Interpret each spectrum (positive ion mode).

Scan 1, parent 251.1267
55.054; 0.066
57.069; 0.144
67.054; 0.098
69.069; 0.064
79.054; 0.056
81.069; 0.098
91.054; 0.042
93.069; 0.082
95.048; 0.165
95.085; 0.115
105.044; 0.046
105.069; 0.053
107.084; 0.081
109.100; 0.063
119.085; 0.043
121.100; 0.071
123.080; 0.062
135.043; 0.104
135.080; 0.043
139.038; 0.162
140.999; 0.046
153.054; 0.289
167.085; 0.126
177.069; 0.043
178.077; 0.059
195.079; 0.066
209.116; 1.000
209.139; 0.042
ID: C14H19O4+; most likely C14H18O4 as [M+H]+. No structure assigned. tR 12.7 min.
Assigned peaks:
55.054 C4H7+
57.069 C4H9+
67.054 C5H7+
69.069 C5H9+
79.054 C6H7+
81.069 C6H9+
91.054 C7H7+
93.069 C7H9+
95.048 C6H7O+
95.085 C7H11+
105.069 C8H9+
107.084 C8H11+
109.100 C8H13+
119.085 C9H11+
121.100 C9H13+
123.080 C8H11O+
135.043 C8H7O2+
135.080 C9H11O+
139.038 C7H7O3+
153.054 C8H9O3+ loss of C6H10O
167.085 C13H11+ loss of CH8O4
209.116 C12H17O3+ loss of C2H2O

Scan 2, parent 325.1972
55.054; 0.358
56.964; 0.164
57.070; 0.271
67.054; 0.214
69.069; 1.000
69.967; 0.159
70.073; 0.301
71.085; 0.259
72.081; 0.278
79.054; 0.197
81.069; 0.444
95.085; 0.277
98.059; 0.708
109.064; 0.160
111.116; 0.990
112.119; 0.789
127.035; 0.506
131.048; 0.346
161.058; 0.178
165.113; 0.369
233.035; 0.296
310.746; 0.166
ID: C16H30NaO5+; most likely C16H30O5 as [M+Na]+. No structure assigned. A better scan would help confirm this. tR 12.8 min.
Assigned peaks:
55.054 C4H7+
57.070 C4H9+
67.054 C5H7+
69.069 C5H9+
71.085 C5H11+
79.054 C6H7+
81.069 C6H9+
95.085 C7H11+
109.064 C7H9O+
111.116 C8H15+
127.035 C4H8NaO3+
131.048 C9H7O+

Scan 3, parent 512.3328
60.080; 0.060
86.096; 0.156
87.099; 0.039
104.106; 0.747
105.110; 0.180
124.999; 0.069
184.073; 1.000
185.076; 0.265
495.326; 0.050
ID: Tentatively the lipid LPC 16:0;O (C24H50NO8P, [M+H]+). tR 12.6 min.
Assigned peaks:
60.080 C3H10N+
86.096 C5H12N+
104.106 C5H14NO+
124.999 C2H6O4P+
184.073 C5H15NO4P+

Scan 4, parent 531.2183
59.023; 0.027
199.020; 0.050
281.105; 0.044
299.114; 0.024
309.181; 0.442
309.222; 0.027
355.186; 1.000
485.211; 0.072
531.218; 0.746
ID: C26H36NaO10+; most likely C26H36O10 as [M+Na]+. No structure assigned. tR 12.7 min.
Assigned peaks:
199.020 C6H8NaO6+
309.181 C19H26NaO2+
355.186 C20H28NaO4+
485.211 C25H34NaO8+ loss of CH2O2
531.218 precursor

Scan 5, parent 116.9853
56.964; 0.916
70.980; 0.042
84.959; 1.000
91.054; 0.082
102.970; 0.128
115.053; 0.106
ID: Likely inorganic or metal-containing ion. tR 12.7 min.

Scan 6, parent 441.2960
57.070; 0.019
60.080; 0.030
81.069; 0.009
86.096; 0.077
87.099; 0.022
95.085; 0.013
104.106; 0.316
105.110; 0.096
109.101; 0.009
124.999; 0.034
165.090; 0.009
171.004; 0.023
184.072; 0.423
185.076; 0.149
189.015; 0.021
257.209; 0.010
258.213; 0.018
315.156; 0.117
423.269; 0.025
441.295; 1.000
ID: Fragments with one fitting formula: 104.106 C5H14NO+, 86.096 C5H12N+, 60.080 C3H10N+. tR 12.7 min.

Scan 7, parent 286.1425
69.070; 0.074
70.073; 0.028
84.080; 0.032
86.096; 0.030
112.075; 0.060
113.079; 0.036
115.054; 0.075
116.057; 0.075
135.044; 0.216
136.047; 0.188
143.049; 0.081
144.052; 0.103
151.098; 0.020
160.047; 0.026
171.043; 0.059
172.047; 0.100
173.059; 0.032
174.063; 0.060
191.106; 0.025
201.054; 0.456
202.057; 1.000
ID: Composition C17H20NO3+; not identified further. Some main peaks are unassigned, so the spectrum may be mixed. tR 12.7 min.

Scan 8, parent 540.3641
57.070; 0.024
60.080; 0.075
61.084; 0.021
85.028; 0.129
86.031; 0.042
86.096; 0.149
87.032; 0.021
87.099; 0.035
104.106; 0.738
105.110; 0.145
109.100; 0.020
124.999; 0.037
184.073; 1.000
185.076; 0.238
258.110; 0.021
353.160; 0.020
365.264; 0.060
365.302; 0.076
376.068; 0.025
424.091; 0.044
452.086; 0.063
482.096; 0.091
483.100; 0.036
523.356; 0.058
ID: Tentatively the lipid LPC 18:0;O (C26H54NO8P, [M+H]+). tR 12.7 min.
Assigned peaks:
60.080 C3H10N+
85.028 C4H5O2+
86.096 C5H12N+
104.106 C5H14NO+
184.073 C5H15NO4P+
365.302 C23H41O3+

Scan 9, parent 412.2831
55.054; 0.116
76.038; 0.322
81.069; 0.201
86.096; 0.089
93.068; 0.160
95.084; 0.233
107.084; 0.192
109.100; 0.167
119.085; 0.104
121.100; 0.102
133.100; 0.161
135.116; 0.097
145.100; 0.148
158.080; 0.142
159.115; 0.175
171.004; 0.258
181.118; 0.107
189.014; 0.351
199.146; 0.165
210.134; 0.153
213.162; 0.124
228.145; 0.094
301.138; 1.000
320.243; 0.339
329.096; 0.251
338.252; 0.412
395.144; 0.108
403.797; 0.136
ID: Ion formula probably C26H38NO3+. Some main peaks are unassigned, so the spectrum may be mixed. tR 12.6 min.

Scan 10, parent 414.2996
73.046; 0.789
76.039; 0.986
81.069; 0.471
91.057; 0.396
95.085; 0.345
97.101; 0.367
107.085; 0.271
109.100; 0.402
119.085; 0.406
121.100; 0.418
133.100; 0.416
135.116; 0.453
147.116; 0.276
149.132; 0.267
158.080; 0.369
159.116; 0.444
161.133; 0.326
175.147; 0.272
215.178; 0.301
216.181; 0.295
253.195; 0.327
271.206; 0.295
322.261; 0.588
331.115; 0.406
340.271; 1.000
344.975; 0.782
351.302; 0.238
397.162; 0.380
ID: Composition C26H40NO3+; not identified further. tR 12.8 min.
Assigned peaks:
76.039 C2H6NO2+
81.069 C6H9+
95.085 C7H11+
97.101 C7H13+
107.085 C8H11+
109.100 C8H13+
119.085 C9H11+
121.100 C9H13+
133.100 C10H13+
135.116 C10H15+
147.116 C11H15+
149.132 C11H17+
158.080 C7H12NO3+
159.116 C12H15+
175.147 C13H19+
215.178 C16H23+

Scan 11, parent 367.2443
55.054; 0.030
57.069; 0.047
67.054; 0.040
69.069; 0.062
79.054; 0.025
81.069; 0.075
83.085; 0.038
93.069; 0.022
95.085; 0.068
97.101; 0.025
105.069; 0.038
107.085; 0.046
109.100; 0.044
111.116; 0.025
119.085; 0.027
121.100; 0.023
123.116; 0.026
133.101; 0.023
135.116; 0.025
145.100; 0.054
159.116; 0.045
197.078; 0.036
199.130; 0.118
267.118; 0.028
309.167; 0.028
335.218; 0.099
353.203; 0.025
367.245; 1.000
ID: Ion formula probably C19H36NaO5+. tR 12.7 min.
Assigned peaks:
55.054 C4H7+
57.069 C4H9+
67.054 C5H7+
69.069 C5H9+
79.054 C6H7+
81.069 C6H9+
83.085 C6H11+
93.069 C7H9+
95.085 C7H11+
97.101 C7H13+
105.069 C8H9+
107.085 C8H11+
109.100 C8H13+
111.116 C8H15+
119.085 C9H11+
121.100 C9H13+
123.116 C9H15+
133.101 C10H13+
135.116 C10H15+
145.100 C11H13+
159.116 C12H15+
197.078 C8H14NaO4+
199.130 C9H20NaO3+
267.118 C12H20NaO5+
335.218 C18H32NaO4+ loss of CH4O
367.245 precursor

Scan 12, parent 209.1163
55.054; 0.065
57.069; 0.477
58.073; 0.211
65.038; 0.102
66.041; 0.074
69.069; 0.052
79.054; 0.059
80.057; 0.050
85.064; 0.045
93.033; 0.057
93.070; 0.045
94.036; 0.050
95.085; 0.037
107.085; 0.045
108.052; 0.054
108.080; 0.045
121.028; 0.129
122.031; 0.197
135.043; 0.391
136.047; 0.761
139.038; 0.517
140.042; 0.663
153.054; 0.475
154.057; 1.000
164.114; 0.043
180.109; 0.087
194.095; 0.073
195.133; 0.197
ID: Ion formula probably C12H17O3+. Some main peaks are unassigned, so the spectrum may be mixed. tR 12.7 min.

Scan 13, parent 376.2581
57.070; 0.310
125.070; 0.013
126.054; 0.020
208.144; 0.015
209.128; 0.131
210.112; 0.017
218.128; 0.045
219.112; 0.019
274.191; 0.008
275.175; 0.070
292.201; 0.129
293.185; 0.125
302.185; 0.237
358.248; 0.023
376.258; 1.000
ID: Likely CC(C)(C)C(=O)Nc1cc(NC(=O)C(C)(C)C)cc(NC(=O)C(C)(C)C)c1 (C21H33N3O3, [M+H]+). tR 12.6 min.
Candidates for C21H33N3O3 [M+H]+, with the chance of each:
CC(C)(C)C(=O)Nc1cc(NC(=O)C(C)(C)C)cc(NC(=O)C(C)(C)C)c1: 0.75
something else: 0.25
Assigned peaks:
57.070 C4H9+ from *C(C)(C)C
125.070 C6H9N2O+
126.054 C6H8NO2+
208.144 C11H18N3O+
209.128 C11H17N2O2+
210.112 C11H16NO3+
218.128 C12H16N3O+
219.112 C12H15N2O2+
275.175 C16H23N2O2+ from *c1cc(NC(=O)C(C)(C)C)cc(NC(=O)C(C)(C)C)c1
293.185 C16H25N2O3+ loss of C5H9N
376.258 precursor

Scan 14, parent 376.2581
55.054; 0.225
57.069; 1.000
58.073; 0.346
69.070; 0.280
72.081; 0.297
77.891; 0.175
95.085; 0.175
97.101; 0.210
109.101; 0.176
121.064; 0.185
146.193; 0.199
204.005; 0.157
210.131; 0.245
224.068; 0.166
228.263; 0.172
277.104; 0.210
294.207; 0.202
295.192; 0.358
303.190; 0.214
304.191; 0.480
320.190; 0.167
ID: C21H34N3O3+; most likely C21H33N3O3 as [M+H]+. No structure assigned. A better scan would help confirm this. tR 12.6 min.
Candidates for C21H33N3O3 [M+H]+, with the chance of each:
CC(C)(C)C(=O)Nc1cc(NC(=O)C(C)(C)C)cc(NC(=O)C(C)(C)C)c1: 0.42
CC(C)(C)C(=O)Nc1ccc(NC(=O)C(C)(C)C)c(NC(=O)C(C)(C)C)c1: 0.05
CC(C)(C)C(=O)Nc1cccc(NC(=O)C(C)(C)C)c1NC(=O)C(C)(C)C: 0.04
CC(C)CC(=O)Nc1cc(NC(=O)C(C)(C)C)cc(NC(=O)C(C)(C)C)c1: 0.04
N-[3,5-bis(2-methylbutanoylamino)phenyl]-2-methylbutanamide, CCC(C)C(=O)Nc1cc(NC(=O)C(C)CC)cc(NC(=O)C(C)CC)c1: 0.03
something else: 0.42
Assigned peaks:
55.054 C4H7+
57.069 C4H9+
69.070 C5H9+
72.081 C4H10N+
95.085 C7H11+
97.101 C7H13+
109.101 C8H13+
121.064 C8H9O+
294.207 C20H26N2+•
295.192 C20H25NO+•
304.191 C21H24N2+•

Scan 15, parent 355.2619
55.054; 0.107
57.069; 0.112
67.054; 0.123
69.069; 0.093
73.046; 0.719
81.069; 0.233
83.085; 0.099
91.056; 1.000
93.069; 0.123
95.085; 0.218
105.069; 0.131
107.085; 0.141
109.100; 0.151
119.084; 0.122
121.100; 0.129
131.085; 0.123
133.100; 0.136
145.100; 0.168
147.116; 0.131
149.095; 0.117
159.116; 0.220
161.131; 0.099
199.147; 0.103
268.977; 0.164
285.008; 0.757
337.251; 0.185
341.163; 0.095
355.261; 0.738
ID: C24H35O2+; most likely C24H38O4 as [M+H-2H2O]+. No structure assigned. A better scan would help confirm this. tR 12.7 min.
Candidates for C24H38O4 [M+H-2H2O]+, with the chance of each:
Apocholic acid, CC(CCC(=O)O)C1CCC2=C3CCC4CC(O)CCC4(C)C3CC(O)C21C: 0.33
CC(CCC(=O)O)C1CCC2C3C(O)CC4CCC=CC4(C)C3CC(O)C12C: 0.10
something else: 0.57
Assigned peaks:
55.054 C4H7+
57.069 C4H9+
67.054 C5H7+
69.069 C5H9+
81.069 C6H9+
83.085 C6H11+
93.069 C7H9+
95.085 C7H11+
105.069 C8H9+
107.085 C8H11+
109.100 C8H13+
119.084 C9H11+
121.100 C9H13+
131.085 C10H11+
133.100 C10H13+
145.100 C11H13+
147.116 C11H15+
149.095 C10H13O+
159.116 C12H15+
161.131 C12H17+
199.147 C15H19+
337.251 C24H33O+ loss of H2O
355.261 precursor

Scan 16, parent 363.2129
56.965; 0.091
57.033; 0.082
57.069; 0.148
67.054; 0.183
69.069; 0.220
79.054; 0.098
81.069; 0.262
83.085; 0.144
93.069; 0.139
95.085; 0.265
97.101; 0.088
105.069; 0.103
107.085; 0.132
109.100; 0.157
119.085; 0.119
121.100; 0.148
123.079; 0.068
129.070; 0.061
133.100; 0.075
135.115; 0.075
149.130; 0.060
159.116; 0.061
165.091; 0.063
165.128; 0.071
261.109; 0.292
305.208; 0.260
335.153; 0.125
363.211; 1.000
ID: Ion formula probably C19H32NaO5+. Another ion of the same compound would help confirm this. tR 12.7 min.
Assigned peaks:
57.033 C3H5O+
57.069 C4H9+
67.054 C5H7+
69.069 C5H9+
79.054 C6H7+
81.069 C6H9+
83.085 C6H11+
93.069 C7H9+
95.085 C7H11+
97.101 C7H13+
105.069 C8H9+
107.085 C8H11+
109.100 C8H13+
119.085 C9H11+
121.100 C9H13+
123.079 C8H11O+
129.070 C10H9+
133.100 C10H13+
135.115 C10H15+
159.116 C12H15+
261.109 C13H18NaO4+
363.211 precursor

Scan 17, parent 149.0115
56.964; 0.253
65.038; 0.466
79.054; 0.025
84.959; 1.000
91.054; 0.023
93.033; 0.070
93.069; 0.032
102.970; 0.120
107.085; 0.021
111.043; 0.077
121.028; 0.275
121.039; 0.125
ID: Probably not a sample metabolite as such: calcium adduct ion, CaC3H9O4+. A better scan would help confirm this. tR 12.7 min.

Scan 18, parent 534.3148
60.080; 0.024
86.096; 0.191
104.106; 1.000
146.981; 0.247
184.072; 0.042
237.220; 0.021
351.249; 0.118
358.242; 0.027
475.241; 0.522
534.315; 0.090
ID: Tentatively the lipid LPC 16:0;O (C24H50NO8P, [M+Na]+). tR 12.6 min.
Assigned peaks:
86.096 C5H12N+
104.106 C5H14NO+
146.981 C2H5NaO4P+
351.249 C19H36NaO4+
475.241 C21H41NaO8P+ loss of C3H9N
534.315 precursor

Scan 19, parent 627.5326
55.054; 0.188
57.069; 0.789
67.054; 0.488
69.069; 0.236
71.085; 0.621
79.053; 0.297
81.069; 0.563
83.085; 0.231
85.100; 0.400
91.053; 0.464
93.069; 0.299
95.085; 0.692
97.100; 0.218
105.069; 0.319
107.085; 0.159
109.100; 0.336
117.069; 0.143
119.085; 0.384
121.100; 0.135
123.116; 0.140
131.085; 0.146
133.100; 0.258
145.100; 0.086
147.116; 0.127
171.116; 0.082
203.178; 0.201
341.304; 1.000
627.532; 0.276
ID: Ion formula probably C41H71O4+. tR 12.7 min.
Assigned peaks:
55.054 C4H7+
57.069 C4H9+
67.054 C5H7+
69.069 C5H9+
71.085 C5H11+
79.053 C6H7+
81.069 C6H9+
83.085 C6H11+
85.100 C6H13+
91.053 C7H7+
93.069 C7H9+
95.085 C7H11+
97.100 C7H13+
105.069 C8H9+
107.085 C8H11+
109.100 C8H13+
117.069 C9H9+
119.085 C9H11+
121.100 C9H13+
123.116 C9H15+
131.085 C10H11+
133.100 C10H13+
145.100 C11H13+
147.116 C11H15+
171.116 C13H15+
203.178 C15H23+
341.304 C21H41O3+
627.532 precursor

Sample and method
Organism or sample type: Homo sapiens
Mass spectrometer: Orbitrap Fusion Lumos
Extract: cold ethanol protein precipitation
Material: plasma (NIST SRM 1950)
Method: C18 HSS T3, positive mode
Dataset: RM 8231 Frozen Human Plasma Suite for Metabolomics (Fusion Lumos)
